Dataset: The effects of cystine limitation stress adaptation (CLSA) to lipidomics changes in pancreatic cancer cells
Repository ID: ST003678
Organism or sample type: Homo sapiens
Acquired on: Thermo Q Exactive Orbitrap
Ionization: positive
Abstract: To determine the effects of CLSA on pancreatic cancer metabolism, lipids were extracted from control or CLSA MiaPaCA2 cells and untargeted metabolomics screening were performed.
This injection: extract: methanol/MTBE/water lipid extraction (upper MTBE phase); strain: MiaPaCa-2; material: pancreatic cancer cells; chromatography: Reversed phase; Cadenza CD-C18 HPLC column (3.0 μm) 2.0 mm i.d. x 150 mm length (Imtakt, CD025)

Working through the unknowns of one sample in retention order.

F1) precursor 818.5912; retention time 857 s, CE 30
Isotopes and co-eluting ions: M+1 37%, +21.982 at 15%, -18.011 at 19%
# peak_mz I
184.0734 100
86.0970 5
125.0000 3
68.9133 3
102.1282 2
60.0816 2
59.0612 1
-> Tentatively the lipid PC 36:2;O2 (C44H84NO10P, [M+H]+).

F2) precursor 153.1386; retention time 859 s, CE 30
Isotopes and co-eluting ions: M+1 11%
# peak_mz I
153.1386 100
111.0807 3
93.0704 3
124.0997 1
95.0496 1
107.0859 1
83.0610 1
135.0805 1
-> Ion formula probably C9H17N2+.

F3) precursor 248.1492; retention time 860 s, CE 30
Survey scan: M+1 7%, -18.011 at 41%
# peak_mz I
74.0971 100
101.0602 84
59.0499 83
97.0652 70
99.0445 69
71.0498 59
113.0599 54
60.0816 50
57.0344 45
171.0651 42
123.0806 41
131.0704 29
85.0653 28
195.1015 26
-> Ion formula probably C11H22NO5+.

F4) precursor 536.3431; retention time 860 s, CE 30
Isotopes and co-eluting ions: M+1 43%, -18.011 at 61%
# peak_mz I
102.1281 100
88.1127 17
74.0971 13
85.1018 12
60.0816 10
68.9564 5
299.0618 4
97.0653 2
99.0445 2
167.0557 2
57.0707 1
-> Low-mass fragments fit 102.1281 C6H16N+, 88.1127 C5H14N+, 85.1018 C6H13+, 74.0971 C4H12N+, 60.0816 C3H10N+. Candidate ion formulas, none certain: C26H50NO10+, score 0.84.

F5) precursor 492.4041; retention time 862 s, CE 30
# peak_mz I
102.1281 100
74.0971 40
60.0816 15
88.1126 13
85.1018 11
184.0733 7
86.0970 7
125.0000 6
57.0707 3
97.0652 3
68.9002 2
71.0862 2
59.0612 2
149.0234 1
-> Ion formula probably C30H54NO4+. The spectrum may be mixed.

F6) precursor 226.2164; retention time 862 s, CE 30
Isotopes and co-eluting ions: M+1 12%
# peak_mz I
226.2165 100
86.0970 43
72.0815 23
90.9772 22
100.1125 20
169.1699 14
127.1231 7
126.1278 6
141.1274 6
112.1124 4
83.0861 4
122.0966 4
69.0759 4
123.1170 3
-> Ion C14H28NO+, likely [M+H]+ of C14H27NO; structure open.

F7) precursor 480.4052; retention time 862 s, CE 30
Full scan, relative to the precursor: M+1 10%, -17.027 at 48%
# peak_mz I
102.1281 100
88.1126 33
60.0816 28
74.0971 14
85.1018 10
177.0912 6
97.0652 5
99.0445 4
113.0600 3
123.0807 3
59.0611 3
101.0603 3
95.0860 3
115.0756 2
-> Ion formula probably C29H54NO4+. The call may need more than this one scan.

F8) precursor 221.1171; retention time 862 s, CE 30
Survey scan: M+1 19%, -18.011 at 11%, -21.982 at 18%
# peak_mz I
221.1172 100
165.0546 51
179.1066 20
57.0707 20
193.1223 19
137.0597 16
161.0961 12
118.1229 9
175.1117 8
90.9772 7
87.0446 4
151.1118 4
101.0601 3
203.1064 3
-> Losses from the precursor: CO to 193.1223, C2H2O to 179.1066, C4H8 to 165.0546, C2H4O2 to 161.0961. Ion C13H17O3+, likely [M+H]+ of C13H16O3; structure open.
